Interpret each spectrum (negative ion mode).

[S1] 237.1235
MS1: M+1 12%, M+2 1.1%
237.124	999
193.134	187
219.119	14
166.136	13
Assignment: Tentative composition C12H17N2O3-. Eluted at 25.4 min. Collision energy 35.
Peak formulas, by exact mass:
193.134 C11H17N2O- (loss of CO2)
237.124 C12H17N2O3- (precursor)

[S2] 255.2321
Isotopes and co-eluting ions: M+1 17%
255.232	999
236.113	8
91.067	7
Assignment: Tentative composition C16H31O2-. A better scan would help confirm this. Eluted at 25.5 min. Collision energy 35.

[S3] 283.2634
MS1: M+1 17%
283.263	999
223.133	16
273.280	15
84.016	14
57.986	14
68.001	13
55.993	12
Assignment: Tentative composition C18H35O2-. Eluted at 25.5 min. Collision energy 35.

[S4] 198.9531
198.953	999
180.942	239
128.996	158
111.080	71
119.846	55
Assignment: Reads as inorganic or metal-containing ion. A better scan would help confirm this. Eluted at 25.6 min. Collision energy 35.

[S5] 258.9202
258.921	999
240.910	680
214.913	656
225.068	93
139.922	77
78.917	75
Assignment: Reads as inorganic or metal-containing ion. Eluted at 25.7 min. Collision energy 35.

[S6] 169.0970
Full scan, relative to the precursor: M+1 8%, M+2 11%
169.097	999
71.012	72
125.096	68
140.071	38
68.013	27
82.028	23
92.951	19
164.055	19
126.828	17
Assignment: Ion formula C8H13N2O2-; adduct and structure open. A better scan would help confirm this. Eluted at 25.8 min. Collision energy 35.

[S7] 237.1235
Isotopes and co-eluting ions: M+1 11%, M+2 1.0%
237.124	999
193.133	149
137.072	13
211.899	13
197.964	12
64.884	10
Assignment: Tentative composition C12H17N2O3-. Eluted at 25.8 min. Collision energy 35.

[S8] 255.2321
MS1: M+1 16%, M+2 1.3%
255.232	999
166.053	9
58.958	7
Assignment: Ion formula C16H31O2-; adduct and structure open. A better scan would help confirm this. Eluted at 25.9 min. Collision energy 35.

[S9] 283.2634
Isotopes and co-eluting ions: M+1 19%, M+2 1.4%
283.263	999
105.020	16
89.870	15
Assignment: Ion formula C18H35O2-; adduct and structure open. A better scan would help confirm this. Eluted at 25.9 min. Collision energy 35.

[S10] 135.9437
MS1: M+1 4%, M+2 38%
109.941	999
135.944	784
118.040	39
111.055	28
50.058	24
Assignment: Reads as inorganic or metal-containing ion. Eluted at 25.9 min. Collision energy 35.

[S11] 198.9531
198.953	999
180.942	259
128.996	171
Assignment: Reads as inorganic or metal-containing ion. A better scan would help confirm this. Eluted at 26.0 min. Collision energy 35.

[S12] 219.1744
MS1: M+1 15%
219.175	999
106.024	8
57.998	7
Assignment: Tentative composition C15H23O-. A better scan would help confirm this. Eluted at 26.1 min. Collision energy 35.

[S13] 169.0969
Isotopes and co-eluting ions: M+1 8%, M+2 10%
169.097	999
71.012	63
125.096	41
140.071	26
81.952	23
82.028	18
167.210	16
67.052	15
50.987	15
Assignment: Tentative composition C8H13N2O2-. This spectrum alone may not be enough to confirm it. Eluted at 26.1 min. Collision energy 35.

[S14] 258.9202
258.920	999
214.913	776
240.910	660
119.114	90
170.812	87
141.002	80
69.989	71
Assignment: Reads as inorganic or metal-containing ion. Eluted at 26.2 min. Collision energy 35.

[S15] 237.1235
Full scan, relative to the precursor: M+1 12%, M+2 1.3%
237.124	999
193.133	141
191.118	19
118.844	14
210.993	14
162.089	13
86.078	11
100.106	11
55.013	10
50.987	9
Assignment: Tentative composition C12H17N2O3-. A better scan would help confirm this. Eluted at 26.2 min. Collision energy 35.

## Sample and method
Organism or sample type: Mus musculus
Mass spectrometer: Thermo Q Exactive Orbitrap
Genotype: wild type
Method: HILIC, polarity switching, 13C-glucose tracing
Material: placenta
This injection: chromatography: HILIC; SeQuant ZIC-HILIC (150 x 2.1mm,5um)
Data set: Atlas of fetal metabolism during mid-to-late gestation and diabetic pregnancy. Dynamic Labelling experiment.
